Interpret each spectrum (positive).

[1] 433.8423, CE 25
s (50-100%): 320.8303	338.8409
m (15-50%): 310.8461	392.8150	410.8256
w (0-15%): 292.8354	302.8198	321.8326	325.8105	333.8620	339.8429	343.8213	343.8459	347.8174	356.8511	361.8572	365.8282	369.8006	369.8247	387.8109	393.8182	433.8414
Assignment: Likely inorganic or metal-containing ion. Confidence 0.80.

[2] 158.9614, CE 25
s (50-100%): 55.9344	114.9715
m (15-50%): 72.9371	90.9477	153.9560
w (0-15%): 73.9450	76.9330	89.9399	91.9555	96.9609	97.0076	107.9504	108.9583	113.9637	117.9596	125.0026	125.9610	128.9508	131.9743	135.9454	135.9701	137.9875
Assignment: Likely inorganic or metal-containing ion. Confidence 0.80.

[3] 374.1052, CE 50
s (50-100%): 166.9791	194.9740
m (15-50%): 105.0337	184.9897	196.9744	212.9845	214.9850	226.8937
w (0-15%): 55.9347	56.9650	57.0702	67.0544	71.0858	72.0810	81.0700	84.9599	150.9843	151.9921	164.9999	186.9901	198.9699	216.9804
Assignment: Reads as iron adduct ion (FeC15H26O7+). Confidence 0.52.

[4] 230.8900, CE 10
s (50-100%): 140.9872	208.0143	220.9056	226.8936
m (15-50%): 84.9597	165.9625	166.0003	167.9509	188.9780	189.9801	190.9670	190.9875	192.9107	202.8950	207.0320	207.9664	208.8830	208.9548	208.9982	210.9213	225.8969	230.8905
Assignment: Likely inorganic or metal-containing ion. Confidence 0.65.

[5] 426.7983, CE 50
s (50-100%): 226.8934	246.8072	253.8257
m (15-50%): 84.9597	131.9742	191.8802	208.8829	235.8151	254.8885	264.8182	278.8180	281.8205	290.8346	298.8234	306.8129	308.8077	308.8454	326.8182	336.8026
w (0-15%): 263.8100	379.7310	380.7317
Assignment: Likely inorganic or metal-containing ion. Confidence 0.65.

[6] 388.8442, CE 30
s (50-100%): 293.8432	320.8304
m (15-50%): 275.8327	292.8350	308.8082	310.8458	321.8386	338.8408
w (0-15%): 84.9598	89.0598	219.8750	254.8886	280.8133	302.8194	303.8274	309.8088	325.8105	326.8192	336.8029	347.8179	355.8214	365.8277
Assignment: Likely inorganic or metal-containing ion. Confidence 0.80.

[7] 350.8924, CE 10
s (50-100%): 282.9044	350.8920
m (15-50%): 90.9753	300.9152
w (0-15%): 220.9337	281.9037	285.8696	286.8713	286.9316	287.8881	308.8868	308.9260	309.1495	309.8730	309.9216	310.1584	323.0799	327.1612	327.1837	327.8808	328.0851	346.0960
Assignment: Likely inorganic or metal-containing ion. Confidence 0.65.

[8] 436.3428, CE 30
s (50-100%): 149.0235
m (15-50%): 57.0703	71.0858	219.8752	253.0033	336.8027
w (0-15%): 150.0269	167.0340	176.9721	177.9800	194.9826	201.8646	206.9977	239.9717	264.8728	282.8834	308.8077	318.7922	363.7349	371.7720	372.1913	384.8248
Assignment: Best ion formula, uncertain: C26H46NO4+. Class: Benzene and substituted derivatives. Confidence 0.85.
Assigned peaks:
- 167.0340 C8H7O4+
- 149.0235 C8H5O3+
- 71.0858 C5H11+
- 57.0703 C4H9+
Ranked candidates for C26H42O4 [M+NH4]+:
- Diisononyl phthalate, CC(C)CCCCCCOC(=O)c1ccccc1C(=O)OCCCCCCC(C)C: 0.24
- Dinonyl phthalate, CCCCCCCCCOC(=O)c1ccccc1C(=O)OCCCCCCCCC: 0.05
- Octyl decyl phthalate, CCCCCCCCCCOC(=O)c1ccccc1C(=O)OCCCCCCCC: 0.03
- not listed: 0.68

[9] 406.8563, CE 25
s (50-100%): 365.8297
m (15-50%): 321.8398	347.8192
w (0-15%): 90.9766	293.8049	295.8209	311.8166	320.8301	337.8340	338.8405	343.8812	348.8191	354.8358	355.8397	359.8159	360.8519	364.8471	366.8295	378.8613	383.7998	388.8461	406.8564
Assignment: Likely inorganic or metal-containing ion. Confidence 0.80.

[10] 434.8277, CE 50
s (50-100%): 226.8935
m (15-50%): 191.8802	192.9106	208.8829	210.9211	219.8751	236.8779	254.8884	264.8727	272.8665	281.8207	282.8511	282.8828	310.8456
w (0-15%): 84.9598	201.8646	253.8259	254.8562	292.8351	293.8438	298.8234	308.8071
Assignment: Likely inorganic or metal-containing ion. Confidence 0.65.

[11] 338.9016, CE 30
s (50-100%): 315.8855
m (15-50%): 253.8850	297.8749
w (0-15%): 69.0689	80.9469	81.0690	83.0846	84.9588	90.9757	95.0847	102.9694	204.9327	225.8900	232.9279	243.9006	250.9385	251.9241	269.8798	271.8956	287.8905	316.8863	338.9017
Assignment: Likely inorganic or metal-containing ion. A better scan would help confirm this. Confidence 0.78.

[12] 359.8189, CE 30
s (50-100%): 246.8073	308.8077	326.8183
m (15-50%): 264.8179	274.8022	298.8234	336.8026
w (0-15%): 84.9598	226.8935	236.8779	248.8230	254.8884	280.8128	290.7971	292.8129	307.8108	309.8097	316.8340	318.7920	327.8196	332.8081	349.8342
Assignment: Likely inorganic or metal-containing ion. Confidence 0.80.

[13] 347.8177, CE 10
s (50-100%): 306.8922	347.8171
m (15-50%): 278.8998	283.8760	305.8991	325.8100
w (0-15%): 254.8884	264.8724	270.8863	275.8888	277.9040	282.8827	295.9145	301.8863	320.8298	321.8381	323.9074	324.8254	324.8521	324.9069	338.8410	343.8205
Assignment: Likely inorganic or metal-containing ion. Confidence 0.65.

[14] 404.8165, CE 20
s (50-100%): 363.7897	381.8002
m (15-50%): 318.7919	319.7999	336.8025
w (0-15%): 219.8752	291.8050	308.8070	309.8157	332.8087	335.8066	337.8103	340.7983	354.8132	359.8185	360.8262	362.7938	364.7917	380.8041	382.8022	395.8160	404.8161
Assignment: Likely inorganic or metal-containing ion. Confidence 0.80.

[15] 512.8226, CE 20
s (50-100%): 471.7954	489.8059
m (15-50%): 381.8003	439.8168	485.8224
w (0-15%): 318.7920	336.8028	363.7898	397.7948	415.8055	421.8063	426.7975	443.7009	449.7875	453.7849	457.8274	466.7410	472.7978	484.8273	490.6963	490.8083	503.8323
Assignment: Likely inorganic or metal-containing ion. Confidence 0.80.

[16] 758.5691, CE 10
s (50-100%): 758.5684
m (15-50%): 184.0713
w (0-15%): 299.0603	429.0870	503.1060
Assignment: Best ion formula, uncertain: C42H81NO8P+.

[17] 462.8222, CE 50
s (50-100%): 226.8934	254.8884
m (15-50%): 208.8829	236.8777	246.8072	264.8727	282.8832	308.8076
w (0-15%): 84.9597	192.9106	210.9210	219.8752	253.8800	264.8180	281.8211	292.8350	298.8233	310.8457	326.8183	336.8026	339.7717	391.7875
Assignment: Likely inorganic or metal-containing ion. Confidence 0.65.

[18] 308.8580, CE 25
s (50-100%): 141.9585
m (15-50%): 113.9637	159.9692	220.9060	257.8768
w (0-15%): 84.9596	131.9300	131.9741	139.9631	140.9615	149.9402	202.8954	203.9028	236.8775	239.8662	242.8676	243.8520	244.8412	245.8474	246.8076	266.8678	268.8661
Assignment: Likely inorganic or metal-containing ion. Confidence 0.65.

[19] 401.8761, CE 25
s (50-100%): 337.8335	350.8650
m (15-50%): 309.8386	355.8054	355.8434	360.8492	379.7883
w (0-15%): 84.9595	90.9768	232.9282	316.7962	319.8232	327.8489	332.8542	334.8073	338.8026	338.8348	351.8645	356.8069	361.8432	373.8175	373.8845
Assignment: Likely inorganic or metal-containing ion. Confidence 0.65.

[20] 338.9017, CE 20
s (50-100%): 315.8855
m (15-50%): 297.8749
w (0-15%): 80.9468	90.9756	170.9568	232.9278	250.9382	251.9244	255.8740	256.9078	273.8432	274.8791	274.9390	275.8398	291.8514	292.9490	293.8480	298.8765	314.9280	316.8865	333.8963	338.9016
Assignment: Likely inorganic or metal-containing ion. Confidence 0.80.

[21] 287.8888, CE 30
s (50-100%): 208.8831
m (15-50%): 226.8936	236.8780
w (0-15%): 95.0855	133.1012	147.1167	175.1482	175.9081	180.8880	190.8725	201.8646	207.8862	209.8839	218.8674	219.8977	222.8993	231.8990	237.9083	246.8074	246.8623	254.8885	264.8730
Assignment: Likely inorganic or metal-containing ion. Confidence 0.80.

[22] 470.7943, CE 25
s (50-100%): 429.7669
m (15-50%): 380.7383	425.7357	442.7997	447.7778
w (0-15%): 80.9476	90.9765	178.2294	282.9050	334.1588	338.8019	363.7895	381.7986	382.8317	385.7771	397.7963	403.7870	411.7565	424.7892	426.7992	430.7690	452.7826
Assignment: Likely inorganic or metal-containing ion. Confidence 0.65.

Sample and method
Organism listed for the study: Homo sapiens
Project: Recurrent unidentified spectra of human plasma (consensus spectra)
